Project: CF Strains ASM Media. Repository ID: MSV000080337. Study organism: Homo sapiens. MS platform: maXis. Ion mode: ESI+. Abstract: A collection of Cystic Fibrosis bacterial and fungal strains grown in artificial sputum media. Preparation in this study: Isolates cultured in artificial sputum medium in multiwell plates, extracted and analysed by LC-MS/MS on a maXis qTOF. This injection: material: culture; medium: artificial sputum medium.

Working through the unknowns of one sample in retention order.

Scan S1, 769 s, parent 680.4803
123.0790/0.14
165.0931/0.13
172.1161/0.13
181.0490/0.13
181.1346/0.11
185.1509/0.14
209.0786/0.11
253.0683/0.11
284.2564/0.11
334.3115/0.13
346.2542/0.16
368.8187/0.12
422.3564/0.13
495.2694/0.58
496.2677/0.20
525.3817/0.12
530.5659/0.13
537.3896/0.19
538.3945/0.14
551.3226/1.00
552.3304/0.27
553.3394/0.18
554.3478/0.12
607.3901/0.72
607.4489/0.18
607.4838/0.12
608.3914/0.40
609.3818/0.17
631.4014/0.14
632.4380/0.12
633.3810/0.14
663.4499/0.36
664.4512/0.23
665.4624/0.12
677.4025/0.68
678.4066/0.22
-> Ion formula probably C42H67NO4P+.

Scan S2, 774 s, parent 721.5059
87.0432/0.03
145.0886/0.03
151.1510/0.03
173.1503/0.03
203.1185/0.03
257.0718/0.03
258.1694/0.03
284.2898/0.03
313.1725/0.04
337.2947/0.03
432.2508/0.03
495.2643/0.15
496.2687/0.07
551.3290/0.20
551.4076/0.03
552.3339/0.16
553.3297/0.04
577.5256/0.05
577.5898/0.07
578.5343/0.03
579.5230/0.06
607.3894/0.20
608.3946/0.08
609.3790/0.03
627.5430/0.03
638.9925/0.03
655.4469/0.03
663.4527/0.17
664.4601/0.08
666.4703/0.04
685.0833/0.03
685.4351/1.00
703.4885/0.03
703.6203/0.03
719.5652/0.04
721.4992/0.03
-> Ion formula probably C44H70N2O4P+. Another ion of the same compound would help confirm this. Much of the strong signal is not assigned to this ion.

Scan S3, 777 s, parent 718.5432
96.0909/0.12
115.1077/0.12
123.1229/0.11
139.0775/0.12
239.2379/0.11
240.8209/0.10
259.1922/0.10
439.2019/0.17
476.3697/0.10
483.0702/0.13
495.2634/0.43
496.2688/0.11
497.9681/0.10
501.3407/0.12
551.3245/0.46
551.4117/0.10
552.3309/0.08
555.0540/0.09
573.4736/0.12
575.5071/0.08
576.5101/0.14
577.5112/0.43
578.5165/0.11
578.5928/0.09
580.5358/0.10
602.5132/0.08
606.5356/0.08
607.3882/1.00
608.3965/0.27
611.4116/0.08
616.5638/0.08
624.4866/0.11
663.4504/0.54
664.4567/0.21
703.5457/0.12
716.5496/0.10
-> Ion formula probably C39H77NO8P+. This scan alone may not settle the call. Much of the strong signal is not assigned to this ion.

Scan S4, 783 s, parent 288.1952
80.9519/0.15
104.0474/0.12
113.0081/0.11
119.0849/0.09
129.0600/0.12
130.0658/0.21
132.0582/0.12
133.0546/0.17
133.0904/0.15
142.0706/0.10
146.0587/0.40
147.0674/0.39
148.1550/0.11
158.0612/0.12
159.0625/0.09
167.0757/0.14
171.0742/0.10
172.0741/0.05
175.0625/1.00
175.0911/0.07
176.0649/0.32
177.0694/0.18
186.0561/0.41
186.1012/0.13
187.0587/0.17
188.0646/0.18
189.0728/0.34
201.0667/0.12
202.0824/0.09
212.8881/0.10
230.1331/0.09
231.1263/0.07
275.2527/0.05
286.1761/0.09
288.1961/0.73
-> Ion formula C18H26NO2+; adduct and structure open.

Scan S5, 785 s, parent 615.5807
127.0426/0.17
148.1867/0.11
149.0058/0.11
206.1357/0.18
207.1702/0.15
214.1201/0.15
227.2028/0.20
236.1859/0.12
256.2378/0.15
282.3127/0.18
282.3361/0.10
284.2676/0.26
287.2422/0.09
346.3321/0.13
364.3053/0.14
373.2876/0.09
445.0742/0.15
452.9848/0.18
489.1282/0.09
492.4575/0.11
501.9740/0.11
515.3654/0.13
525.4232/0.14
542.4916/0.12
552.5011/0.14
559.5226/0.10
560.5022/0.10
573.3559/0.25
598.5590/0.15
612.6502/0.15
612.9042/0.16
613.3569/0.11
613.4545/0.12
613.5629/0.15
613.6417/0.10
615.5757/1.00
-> Ion formula probably C38H76N2NaO2+. Another ion of the same compound would help confirm this.

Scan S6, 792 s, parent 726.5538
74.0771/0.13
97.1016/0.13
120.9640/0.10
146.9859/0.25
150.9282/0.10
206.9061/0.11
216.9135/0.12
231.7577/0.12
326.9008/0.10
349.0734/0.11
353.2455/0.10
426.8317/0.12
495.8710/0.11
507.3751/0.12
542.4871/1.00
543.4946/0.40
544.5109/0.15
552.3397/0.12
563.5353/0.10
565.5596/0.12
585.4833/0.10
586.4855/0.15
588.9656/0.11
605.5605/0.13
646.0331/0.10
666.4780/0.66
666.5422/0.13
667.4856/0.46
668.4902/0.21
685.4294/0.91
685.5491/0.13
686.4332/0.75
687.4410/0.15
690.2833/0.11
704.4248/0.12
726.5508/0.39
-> By mass alone: 97.1016 C7H13+.

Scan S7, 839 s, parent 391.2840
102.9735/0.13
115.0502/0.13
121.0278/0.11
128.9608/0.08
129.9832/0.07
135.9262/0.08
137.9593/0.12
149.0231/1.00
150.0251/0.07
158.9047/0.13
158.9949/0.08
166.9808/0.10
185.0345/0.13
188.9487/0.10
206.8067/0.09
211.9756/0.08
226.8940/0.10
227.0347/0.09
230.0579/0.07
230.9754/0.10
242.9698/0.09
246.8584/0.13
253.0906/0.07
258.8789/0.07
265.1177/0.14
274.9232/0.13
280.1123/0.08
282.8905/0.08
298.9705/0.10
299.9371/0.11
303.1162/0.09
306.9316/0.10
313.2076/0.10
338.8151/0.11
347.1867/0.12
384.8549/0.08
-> Ion formula probably C24H39O4+. Much of the strong signal is not assigned to this ion.
